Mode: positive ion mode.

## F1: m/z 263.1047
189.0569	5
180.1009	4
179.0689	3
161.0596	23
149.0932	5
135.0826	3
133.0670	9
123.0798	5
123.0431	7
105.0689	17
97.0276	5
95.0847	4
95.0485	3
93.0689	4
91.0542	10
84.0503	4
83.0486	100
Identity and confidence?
Ion formula probably C10H19N2O4S+. The call may need more than this one scan. Confidence 0.59. Elutes at 8.9 min.
Peaks:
189.0569 C8H13O3S+ (loss of C2H6N2O)
161.0596 C10H9O2+
149.0932 C5H13N2O3+
133.0670 C6H13OS+
123.0798 C8H11O+
123.0431 C7H7O2+
105.0689 C8H9+
97.0276 C5H5O2+
93.0689 C7H9+
91.0542 C7H7+
83.0486 C5H7O+

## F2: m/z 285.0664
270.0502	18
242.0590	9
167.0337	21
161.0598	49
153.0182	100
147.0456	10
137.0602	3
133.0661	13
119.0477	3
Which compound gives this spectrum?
Reads as calcium adduct ion (CaC11H17O6+). Confidence 0.54. Elutes at 11.7 min.

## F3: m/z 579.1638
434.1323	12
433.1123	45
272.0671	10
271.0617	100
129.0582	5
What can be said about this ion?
[M+H]+ of C27H30O14; a weak lead is Isorhoifolin, CC1OC(OCC2OC(Oc3cc(O)c4c(=O)cc(-c5ccc(O)cc5)oc4c3)C(O)C(O)C2O)C(O)C(O)C1O or something close to it. Confidence 0.67. Elutes at 6.3 min.
Peaks:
433.1123 C21H21O10+
271.0617 C15H11O5+
Possible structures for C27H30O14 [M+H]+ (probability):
Isorhoifolin, CC1OC(OCC2OC(Oc3cc(O)c4c(=O)cc(-c5ccc(O)cc5)oc4c3)C(O)C(O)C2O)C(O)C(O)C1O (0.67)
other (0.33)

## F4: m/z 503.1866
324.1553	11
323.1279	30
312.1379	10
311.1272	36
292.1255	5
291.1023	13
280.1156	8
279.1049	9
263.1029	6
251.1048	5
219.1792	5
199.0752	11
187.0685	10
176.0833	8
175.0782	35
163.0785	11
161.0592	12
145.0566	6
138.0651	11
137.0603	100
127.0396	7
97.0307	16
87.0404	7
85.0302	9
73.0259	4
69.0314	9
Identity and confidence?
C26H31O10+; most likely C26H32O11 as [M+H-H2O]+. No structure assigned. This scan alone may not settle the call. Confidence 0.76. Elutes at 6.5 min.
Peaks:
323.1279 C20H19O4+
311.1272 C19H19O4+
291.1023 C19H15O3+
279.1049 C11H19O8+
251.1048 C17H15O2+
199.0752 C13H11O2+
161.0592 C10H9O2+
137.0603 C8H9O2+
127.0396 C6H7O3+
85.0302 C4H5O2+
Possible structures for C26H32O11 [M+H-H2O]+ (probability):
Dehydrodiconiferyl alcohol 4-O-beta-D-glucopyranoside, COc1cc(C2Oc3c(OC)cc(C=CCO)cc3C2CO)ccc1OC1OC(CO)C(O)C(O)C1O (0.30)
COc1cc(C2Oc3c(OC)cc(C=CCO)cc3C2COC2OC(CO)C(O)C(O)C2O)ccc1O (0.05)
COc1cc(C2Oc3c(OC)cc(C=CCOC4OC(CO)C(O)C(O)C4O)cc3C2CO)ccc1O (0.04)
COc1cc(C2Oc3c(ccc(C=CCO)c3OC)C2COC2OC(CO)C(O)C(O)C2O)ccc1O (0.03)
other (0.58)

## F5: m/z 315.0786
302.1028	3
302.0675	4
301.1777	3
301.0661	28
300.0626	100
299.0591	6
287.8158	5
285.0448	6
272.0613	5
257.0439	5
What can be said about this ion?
Likely metal adduct ion. Confidence 0.62. Elutes at 12.5 min.

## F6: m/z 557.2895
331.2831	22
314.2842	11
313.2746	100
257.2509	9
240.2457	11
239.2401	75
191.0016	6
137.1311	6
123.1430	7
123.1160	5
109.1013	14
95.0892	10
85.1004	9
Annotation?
A weak lead: SQMG 16:0, C25H48O11S, [M+H]+. Confidence 0.65. Elutes at 19.7 min.
Peaks:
331.2831 C19H39O4+
313.2746 C19H37O3+
137.1311 C10H17+
123.1160 C9H15+
109.1013 C8H13+
85.1004 C6H13+

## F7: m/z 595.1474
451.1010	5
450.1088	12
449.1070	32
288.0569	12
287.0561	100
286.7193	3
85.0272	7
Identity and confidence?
C30H27O13+; most likely C30H26O13 as [M+H]+. No structure assigned. Class: Flavonoids. Confidence 0.73. Elutes at 5.7 min.
Peaks:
451.1010 C24H19O9+
449.1070 C21H21O11+
287.0561 C15H11O6+
85.0272 C4H5O2+
Possible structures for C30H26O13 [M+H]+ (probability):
Tiliroside, O=C(C=Cc1ccc(O)cc1)OCC1OC(Oc2c(-c3ccc(O)cc3)oc3cc(O)cc(O)c3c2=O)C(O)C(O)C1O (0.10)
buddlenoid A, O=C(C=Cc1ccc(O)cc1)OCC1OC(Oc2cc(O)c3c(=O)c(O)c(-c4ccc(O)cc4)oc3c2)C(O)C(O)C1O (0.05)
O=C(C=Cc1ccc(O)cc1)OCC1OC(Oc2cc3c(O)cc(=O)cc-3oc2-c2ccc(O)c(O)c2)C(O)C(O)C1O (0.04)
7-O-(4-Hydroxycinnamoyl) astragalin, O=C(C=Cc1ccc(O)cc1)Oc1cc(O)c2c(=O)c(OC3OC(CO)C(O)C(O)C3O)c(-c3ccc(O)cc3)oc2c1 (0.03)
other (0.78)

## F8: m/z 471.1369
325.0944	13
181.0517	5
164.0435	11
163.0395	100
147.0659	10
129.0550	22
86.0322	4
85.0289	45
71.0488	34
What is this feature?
Likely metal adduct ion. Confidence 0.58. Elutes at 5.9 min.

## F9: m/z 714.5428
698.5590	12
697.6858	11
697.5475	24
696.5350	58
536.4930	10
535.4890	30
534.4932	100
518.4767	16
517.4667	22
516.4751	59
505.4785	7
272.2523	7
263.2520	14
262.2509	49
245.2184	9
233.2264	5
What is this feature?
C40H76NO9+; most likely C40H75NO9 as [M+H]+. No structure assigned. This scan alone may not settle the call. Confidence 0.79. Elutes at 24.3 min.
Peaks:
696.5350 C40H74NO8+ (loss of H2O)
535.4890 C38H63O+
534.4932 C34H64NO3+
517.4667 C34H61O3+
516.4751 C34H62NO2+
505.4785 C37H61+
262.2509 C18H32N+
233.2264 C17H29+

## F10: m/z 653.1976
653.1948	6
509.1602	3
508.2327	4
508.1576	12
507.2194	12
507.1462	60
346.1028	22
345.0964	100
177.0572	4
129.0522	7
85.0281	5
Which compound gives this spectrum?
[M+H]+ of C30H36O16; a weak lead is 3',4',5'-Trimethoxytricetin 7-[rhamnosyl-(1->6)-glucoside], COc1cc(-c2cc(=O)c3c(O)cc(OC4OC(COC5OC(C)C(O)C(O)C5O)C(O)C(O)C4O)cc3o2)cc(OC)c1OC or something close to it. Class: Flavonoids. Confidence 0.56. Elutes at 7.9 min.
Peaks:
507.2194 C26H35O10+
507.1462 C24H27O12+
345.0964 C18H17O7+
85.0281 C4H5O2+

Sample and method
Source: Myoporum tetrandrum
Mass spectrometer: micrOTOF-Q II
Study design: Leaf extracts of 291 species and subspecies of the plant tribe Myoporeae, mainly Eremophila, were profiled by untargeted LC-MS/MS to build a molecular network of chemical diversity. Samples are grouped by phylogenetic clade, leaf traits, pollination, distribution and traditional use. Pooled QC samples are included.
Setting: southwestern temperate
Material: leaf extract
Phylogenetic clade: ag
Project: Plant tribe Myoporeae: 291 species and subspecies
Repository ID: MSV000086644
